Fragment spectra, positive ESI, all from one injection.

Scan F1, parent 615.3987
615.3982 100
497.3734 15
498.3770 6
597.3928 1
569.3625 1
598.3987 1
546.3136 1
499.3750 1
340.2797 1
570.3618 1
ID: Best ion formula, uncertain: C33H56N2NaO7+. Estimated probability 0.58. It comes off at 5.1 min.
Peaks: m/z 597.3928 C33H54N2NaO6+ (loss of H2O) | m/z 615.3982 precursor

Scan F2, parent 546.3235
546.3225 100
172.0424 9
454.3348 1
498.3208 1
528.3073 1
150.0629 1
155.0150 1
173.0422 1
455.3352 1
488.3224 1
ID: Ion C29H49NNaO5S+, likely [M+Na]+ of C29H49NO5S; structure open. It comes off at 5.2 min.

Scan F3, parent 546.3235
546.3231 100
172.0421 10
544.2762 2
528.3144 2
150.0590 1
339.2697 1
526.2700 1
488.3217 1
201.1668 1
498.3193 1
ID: Ion C29H49NNaO5S+, likely [M+Na]+ of C29H49NO5S; structure open. It comes off at 5.2 min.

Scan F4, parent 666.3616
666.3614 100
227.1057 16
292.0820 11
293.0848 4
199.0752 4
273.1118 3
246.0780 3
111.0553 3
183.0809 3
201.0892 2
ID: By mass alone: 111.0553 C5H7N2O+. It comes off at 5.4 min.

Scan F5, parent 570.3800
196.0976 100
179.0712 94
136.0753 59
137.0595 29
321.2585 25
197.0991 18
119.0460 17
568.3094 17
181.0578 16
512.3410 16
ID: Ion C34H52NO6+, likely [M+H]+ of C34H51NO6; structure open. Likely class: Steroids and steroid derivatives. Estimated probability 0.81. It comes off at 5.5 min.
Candidates for C34H51NO6 [M+H]+, with the chance of each: COC(=O)C(Cc1ccc(O)cc1)NC(=O)CCC(C)C1CCC2C3C(O)CC4CC(O)CCC4(C)C3CCC12C (in silico): 12% | COc1ccc(CC(NC(=O)CCC(C)C2CCC3C4C(O)CC5CC(O)CCC5(C)C4CCC23C)C(=O)O)cc1 (in silico): 5% | other: 83%
Peaks: m/z 136.0753 C8H10NO+ | m/z 137.0595 C8H9O2+ | m/z 179.0712 C10H11O3+ | m/z 196.0976 C10H14NO3+ | m/z 321.2585 C24H33+ | m/z 512.3410 C31H46NO5+ (loss of C3H6O)

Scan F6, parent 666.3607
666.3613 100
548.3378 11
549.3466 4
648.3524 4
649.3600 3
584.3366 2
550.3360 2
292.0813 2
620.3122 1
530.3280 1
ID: Losses from the precursor: H2O to 648.3524. Formula candidates: C33H52N3O11+ (score 0.36, explains 83%). It comes off at 5.7 min.

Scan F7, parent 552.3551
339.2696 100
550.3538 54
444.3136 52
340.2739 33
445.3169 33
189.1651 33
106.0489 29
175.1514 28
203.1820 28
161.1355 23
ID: No confident match or formula. It comes off at 5.7 min.

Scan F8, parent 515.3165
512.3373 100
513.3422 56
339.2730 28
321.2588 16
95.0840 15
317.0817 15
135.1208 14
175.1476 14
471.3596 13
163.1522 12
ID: Not annotated. It comes off at 5.8 min.

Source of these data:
Acquired on: maXis
Run details: method: maXis Q-ToF LC-MS/MS; run type: standard; material: synthetic conjugated bile acid mixture (bile acids CA, CDCA, DCA, HDCA, UDCA, muricholic acids with amino acids)
Title: Synthetic Conjugated Bile Acid Mixtures qtof
